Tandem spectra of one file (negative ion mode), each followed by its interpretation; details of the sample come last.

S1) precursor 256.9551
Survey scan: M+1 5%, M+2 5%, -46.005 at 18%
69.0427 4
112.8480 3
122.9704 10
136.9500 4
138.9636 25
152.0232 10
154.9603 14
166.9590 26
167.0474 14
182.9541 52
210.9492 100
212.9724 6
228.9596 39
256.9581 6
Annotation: Reads as inorganic or metal-containing ion. (p = 0.80). Retention time: 204 s. CE 40.

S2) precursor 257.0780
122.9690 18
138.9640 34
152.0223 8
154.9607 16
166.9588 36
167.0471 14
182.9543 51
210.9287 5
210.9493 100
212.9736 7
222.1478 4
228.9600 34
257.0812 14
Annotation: Reads as inorganic or metal-containing ion. (p = 0.80) The spectrum may be mixed. Retention time: 204 s. CE 40.

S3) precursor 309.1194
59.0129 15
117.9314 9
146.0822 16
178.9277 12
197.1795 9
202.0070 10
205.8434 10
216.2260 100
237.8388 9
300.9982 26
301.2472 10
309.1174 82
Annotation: Best ion formula, uncertain: C12H21O9-. A better scan would help confirm this. Much of the strong signal is not assigned to this ion. The spectrum may be mixed. Retention time: 206 s. CE 40.

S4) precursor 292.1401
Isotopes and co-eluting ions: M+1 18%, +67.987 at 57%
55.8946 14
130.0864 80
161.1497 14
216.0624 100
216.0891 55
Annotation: Best ion formula, uncertain: C12H22NO7-. (p = 0.52). Retention time: 206 s. CE 40.
Chance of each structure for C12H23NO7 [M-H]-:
CC(C)CC(N)C(=O)OC1C(O)C(O)OC(CO)C1O: 0.15
none of these: 0.85
Peaks:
130.0864 C6H12NO2-
216.0624 C9H12O6-•

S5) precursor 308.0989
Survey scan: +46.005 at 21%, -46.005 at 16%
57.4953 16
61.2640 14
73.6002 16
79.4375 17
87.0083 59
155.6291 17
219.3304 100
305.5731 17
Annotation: Best ion formula, uncertain: C11H18NO9-. A better scan would help confirm this. Much of the strong signal is not assigned to this ion. Retention time: 206 s. CE 40.

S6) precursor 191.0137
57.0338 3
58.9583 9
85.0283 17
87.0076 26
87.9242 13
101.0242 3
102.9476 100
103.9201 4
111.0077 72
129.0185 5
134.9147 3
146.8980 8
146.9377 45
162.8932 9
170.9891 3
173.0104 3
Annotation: Unassigned. The spectrum may be mixed. Retention time: 207 s. CE 40.

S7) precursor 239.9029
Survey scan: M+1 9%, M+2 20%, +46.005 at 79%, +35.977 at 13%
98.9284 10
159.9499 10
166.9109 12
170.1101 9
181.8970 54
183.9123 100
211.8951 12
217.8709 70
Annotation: Reads as inorganic or metal-containing ion. (p = 0.80). Retention time: 207 s. CE 40.

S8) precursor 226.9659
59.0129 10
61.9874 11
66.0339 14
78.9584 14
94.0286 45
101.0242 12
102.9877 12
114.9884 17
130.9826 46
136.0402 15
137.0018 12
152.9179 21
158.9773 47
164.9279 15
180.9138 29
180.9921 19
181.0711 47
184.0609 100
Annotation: Reads as inorganic or metal-containing ion. A better scan would help confirm this. (p = 0.78) The spectrum may be mixed. Retention time: 207 s. CE 40.

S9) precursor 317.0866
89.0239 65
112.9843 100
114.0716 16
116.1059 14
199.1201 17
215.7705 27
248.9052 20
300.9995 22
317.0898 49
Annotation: Best ion formula, uncertain: C11H18NaO9-. Another ion of the same compound would help confirm this. (p = 0.58) The spectrum may be mixed. Retention time: 208 s. CE 40.
Peaks:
89.0239 C3H5O3-
112.9843 C2H2NaO4-

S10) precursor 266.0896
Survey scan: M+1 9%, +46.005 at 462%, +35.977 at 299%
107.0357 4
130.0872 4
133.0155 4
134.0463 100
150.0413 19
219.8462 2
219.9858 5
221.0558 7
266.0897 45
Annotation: [M-H]- of C10H13N5O4; probably Adenosine, Nc1ncnc2c1ncn2C1OC(CO)C(O)C1O or a near isomer. Likely class: Purine nucleosides. (p = 0.70). Retention time: 208 s. CE 40.
Chance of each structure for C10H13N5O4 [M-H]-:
Adenosine, Nc1ncnc2c1ncn2C1OC(CO)C(O)C1O: 0.25
Nc1nncc2c1ncn2C1OC(CO)C(O)C1O: 0.03
none of these: 0.72
Peaks:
134.0463 C5H4N5-
150.0413 C5H4N5O-
266.0897 precursor

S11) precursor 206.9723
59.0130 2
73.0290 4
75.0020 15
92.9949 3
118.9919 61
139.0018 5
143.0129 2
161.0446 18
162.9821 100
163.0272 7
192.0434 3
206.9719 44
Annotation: Neutral losses: CO2 to 162.9821. The spectrum may be mixed. Retention time: 209 s. CE 40.

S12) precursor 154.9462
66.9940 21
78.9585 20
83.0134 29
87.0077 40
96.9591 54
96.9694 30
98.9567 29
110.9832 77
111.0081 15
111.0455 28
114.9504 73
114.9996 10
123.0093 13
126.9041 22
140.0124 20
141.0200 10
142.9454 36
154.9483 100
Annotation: No confident match or formula. The spectrum may be mixed. Retention time: 210 s. CE 40.

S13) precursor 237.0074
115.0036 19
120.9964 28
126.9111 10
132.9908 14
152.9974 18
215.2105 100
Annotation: Ion formula C7H9O7S-; adduct and structure open. A better scan would help confirm this. Much of the strong signal is not assigned to this ion. The spectrum may be mixed. Retention time: 210 s. CE 40.

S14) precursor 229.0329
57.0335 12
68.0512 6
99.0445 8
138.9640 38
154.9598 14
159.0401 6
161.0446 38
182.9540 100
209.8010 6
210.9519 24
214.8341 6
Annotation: Ion formula C7H10NaO7-; adduct and structure open. Another ion of the same compound would help confirm this. The spectrum may be mixed. Retention time: 210 s. CE 40.

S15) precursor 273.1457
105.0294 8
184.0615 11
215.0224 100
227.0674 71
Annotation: Best ion formula, uncertain: C12H21N2O5-. Much of the strong signal is not assigned to this ion. The spectrum may be mixed. Retention time: 210 s. CE 40.

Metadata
Source: Triticum aestivum
Instrument: Thermo Q Exactive HF-X Orbitrap
Sample metadata: extract: 80% methanol; method: negative polarity, C18; material: grain; strain: Zhoumai 22; chromatography: Reversed phase; Thermo Hypersil GOLD C18 (100 x 2.1mm, 1.9um); sample source: wheat grains
Title: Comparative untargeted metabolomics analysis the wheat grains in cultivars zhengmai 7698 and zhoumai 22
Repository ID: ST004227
